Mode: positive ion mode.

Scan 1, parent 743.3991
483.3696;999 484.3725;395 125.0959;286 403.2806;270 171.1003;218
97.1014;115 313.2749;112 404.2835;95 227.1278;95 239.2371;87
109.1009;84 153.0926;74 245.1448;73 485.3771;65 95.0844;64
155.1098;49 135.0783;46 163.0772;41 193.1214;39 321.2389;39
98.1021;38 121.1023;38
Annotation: Likely the lipid PI 25:1;O2 (C34H63O15P, [M+H]+). This scan alone may not settle the call. RT = 6.0 min.
Peak assignments: m/z 97.1014 C7H13+; m/z 109.1009 C8H13+; m/z 125.0959 C8H13O+; m/z 227.1278 C12H19O4+; m/z 239.2371 C16H31O+; m/z 313.2749 C19H37O3+; m/z 483.3696 C28H51O6+

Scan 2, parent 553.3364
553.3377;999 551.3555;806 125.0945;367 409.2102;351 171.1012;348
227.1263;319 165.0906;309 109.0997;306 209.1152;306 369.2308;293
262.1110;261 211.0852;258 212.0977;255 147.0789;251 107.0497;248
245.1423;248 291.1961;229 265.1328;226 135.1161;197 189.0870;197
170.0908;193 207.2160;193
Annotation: Small ions: 135.1161 C10H15+, 107.0497 C7H7O+. RT = 6.0 min

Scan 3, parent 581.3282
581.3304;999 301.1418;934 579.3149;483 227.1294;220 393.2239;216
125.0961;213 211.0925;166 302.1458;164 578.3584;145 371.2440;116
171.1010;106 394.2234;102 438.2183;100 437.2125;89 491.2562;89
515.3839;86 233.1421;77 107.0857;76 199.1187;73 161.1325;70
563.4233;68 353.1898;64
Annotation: Best ion formula, uncertain: C29H50NaO10+. RT = 6.0 min.
Peak assignments: m/z 107.0857 C8H11+; m/z 125.0961 C8H13O+; m/z 161.1325 C12H17+; m/z 171.1010 C9H15O3+; m/z 371.2440 C20H35O6+; m/z 393.2239 C20H34NaO6+ (C9H16O4 lost); m/z 437.2125 C21H34NaO8+ (C8H16O2 lost); m/z 581.3304 precursor

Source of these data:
Species named by the depositors: Homo sapiens
Acquired on: maXis
Preparation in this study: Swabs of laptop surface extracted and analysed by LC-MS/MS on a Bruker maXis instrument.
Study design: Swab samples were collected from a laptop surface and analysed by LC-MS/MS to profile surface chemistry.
Sample metadata: setting: laptop surface; material: laptop surface swab
Study: laptop v3
